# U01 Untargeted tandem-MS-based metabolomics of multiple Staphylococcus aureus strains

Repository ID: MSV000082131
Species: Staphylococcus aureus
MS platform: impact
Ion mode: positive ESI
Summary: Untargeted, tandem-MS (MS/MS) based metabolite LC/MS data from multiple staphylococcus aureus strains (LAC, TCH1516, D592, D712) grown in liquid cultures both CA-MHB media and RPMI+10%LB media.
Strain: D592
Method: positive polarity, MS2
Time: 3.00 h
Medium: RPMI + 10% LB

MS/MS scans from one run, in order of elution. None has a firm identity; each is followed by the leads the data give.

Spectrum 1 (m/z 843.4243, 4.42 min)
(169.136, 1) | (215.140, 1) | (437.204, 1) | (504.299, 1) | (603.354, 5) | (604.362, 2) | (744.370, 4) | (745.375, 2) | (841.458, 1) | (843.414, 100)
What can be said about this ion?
C38H60N8NaO12+; most likely C38H60N8O12 as [M+Na]+. No structure assigned. This ion alone may not settle the call.
Peaks: 215.140 C13H20NaO+; 843.414 precursor

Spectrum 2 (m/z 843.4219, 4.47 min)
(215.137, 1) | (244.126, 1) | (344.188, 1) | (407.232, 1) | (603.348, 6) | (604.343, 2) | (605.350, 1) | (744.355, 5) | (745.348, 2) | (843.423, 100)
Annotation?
C38H60N8NaO12+; most likely C38H60N8O12 as [M+Na]+. No structure assigned. This ion alone may not settle the call.

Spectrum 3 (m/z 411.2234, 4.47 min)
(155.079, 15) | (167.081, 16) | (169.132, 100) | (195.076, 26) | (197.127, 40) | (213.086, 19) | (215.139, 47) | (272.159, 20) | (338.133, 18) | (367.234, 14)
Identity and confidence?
Losses from the precursor: CO2 to 367.234.

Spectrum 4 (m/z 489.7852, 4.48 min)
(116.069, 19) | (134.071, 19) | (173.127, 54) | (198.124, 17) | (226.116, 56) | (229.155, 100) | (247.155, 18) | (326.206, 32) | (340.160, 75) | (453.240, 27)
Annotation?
By mass alone: 116.069 C5H10NO2+.

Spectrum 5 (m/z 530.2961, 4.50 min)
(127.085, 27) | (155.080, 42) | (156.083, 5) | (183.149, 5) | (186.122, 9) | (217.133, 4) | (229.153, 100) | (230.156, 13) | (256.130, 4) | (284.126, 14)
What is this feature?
Tentatively CCC(C)C(NC(=O)C1CCCN1C(=O)C(Cc1ccccc1)NC(=O)C1CCCN1C(=O)CN)C(=O)O or a related isomer (C27H39N5O6, [M+H]+). Class: Polypeptides.
Ranked candidates for C27H39N5O6 [M+H]+: CCC(C)C(NC(=O)C1CCCN1C(=O)C(Cc1ccccc1)NC(=O)C1CCCN1C(=O)CN)C(=O)O (29%); CC(C)CC(NC(=O)C1CCCN1C(=O)C(Cc1ccccc1)NC(=O)C1CCCN1C(=O)CN)C(=O)O (17%); other (54%)
Peaks: 127.085 C6H11N2O+; 155.080 C7H11N2O2+; 183.149 C10H19N2O+; 186.122 C8H16N3O2+; 217.133 C13H17N2O+; 229.153 C11H21N2O3+; 284.126 C17H18NO3+

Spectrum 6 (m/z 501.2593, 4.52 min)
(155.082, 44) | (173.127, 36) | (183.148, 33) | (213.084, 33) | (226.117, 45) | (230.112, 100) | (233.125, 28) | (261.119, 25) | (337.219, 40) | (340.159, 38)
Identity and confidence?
Ranked ion formulas (unconfirmed): C27H37N2O7+ (score 0.12, explains 92%).

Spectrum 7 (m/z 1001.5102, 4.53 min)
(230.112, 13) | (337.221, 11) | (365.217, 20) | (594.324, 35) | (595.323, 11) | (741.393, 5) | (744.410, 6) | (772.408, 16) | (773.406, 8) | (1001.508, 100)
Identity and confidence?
Tentatively CCC(C)C(NC(=O)C1CCCN1C(=O)CNC(=O)C1CCCN1C(=O)C(Cc1ccccc1)NC(=O)C1CCCN1C(=O)C(N)Cc1ccc(O)cc1)C(=O)N1CCCC1C(=O)NC(CC(N)=O)C(=O)O or a related isomer (C50H68N10O12, [M+H]+). Class: Carboxylic acids and derivatives.
Ranked candidates for C50H68N10O12 [M+H]+: CCC(C)C(NC(=O)C1CCCN1C(=O)CNC(=O)C1CCCN1C(=O)C(Cc1ccccc1)NC(=O)C1CCCN1C(=O)C(N)Cc1ccc(O)cc1)C(=O)N1CCCC1C(=O)NC(CC(N)=O)C(=O)O (38%); other (62%)

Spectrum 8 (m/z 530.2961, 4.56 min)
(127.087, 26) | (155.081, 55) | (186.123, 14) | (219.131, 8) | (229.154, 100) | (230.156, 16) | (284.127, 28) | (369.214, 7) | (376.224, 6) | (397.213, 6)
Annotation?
Tentatively CCC(C)C(NC(=O)C1CCCN1C(=O)C(Cc1ccccc1)NC(=O)C1CCCN1C(=O)CN)C(=O)O or a related isomer (C27H39N5O6, [M+H]+). Class: Polypeptides.
Ranked candidates for C27H39N5O6 [M+H]+: CCC(C)C(NC(=O)C1CCCN1C(=O)C(Cc1ccccc1)NC(=O)C1CCCN1C(=O)CN)C(=O)O (29%); CC(C)CC(NC(=O)C1CCCN1C(=O)C(Cc1ccccc1)NC(=O)C1CCCN1C(=O)CN)C(=O)O (17%); other (54%)
Peaks: 127.087 C6H11N2O+; 155.081 C7H11N2O2+; 186.123 C8H16N3O2+; 229.154 C11H21N2O3+; 284.127 C17H18NO3+
